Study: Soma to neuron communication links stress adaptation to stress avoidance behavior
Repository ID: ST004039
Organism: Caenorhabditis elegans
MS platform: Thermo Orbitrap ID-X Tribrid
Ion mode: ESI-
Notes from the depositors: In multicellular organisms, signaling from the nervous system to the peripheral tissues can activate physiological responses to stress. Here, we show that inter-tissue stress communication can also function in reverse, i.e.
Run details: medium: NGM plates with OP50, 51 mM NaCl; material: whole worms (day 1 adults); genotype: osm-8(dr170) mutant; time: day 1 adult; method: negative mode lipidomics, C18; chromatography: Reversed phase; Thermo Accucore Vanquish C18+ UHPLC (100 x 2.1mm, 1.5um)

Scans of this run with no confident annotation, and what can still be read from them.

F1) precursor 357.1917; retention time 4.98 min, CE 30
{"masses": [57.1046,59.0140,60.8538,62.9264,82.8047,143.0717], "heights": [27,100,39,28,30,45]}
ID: Ion formula C18H29O7-; adduct and structure open. A better scan would help confirm this. (p = 0.97) The spectrum may be mixed.
Peaks:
- 59.0140: C2H3O2-
- 143.0717: C7H11O3-

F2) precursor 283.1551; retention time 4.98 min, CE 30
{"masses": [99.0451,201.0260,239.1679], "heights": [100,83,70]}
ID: Tentative composition C15H23O5-. A better scan would help confirm this. The spectrum may be mixed.

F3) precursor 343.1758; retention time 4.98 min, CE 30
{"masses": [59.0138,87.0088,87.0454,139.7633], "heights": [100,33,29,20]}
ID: Ion formula C17H27O7-; adduct and structure open. (p = 0.99) The spectrum may be mixed.
Peaks:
- 59.0138: C2H3O2-
- 87.0088: C3H3O3-
- 87.0454: C4H7O2-

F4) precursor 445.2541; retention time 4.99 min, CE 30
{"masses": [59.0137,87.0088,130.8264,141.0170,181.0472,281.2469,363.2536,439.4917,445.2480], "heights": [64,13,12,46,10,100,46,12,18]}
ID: No confident formula. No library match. The spectrum may be mixed.

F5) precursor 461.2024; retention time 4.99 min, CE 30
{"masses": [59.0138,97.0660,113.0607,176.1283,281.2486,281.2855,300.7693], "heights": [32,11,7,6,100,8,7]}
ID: Ion formula C21H33O11-; adduct and structure open. A better scan would help confirm this. (p = 0.97) The spectrum may be mixed.
Peaks:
- 59.0138: C2H3O2-
- 97.0660: C6H9O-
- 113.0607: C6H9O2-

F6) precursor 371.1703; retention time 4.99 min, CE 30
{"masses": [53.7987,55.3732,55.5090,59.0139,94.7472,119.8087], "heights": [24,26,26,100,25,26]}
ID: Ion formula C18H27O8-; adduct and structure open. A better scan would help confirm this. The spectrum may be mixed.

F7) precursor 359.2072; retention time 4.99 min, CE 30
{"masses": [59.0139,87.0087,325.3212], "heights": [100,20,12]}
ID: Tentative composition C18H31O7-. (p = 0.90) The spectrum may be mixed.
Peaks:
- 59.0139: C2H3O2-
- 87.0087: C3H3O3-

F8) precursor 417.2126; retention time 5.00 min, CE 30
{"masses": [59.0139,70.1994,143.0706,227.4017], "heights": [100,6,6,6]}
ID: Ion formula C20H33O9-; adduct and structure open. A better scan would help confirm this. (p = 0.94) The spectrum may be mixed.
Peaks:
- 59.0139: C2H3O2-
- 143.0706: C7H11O3-
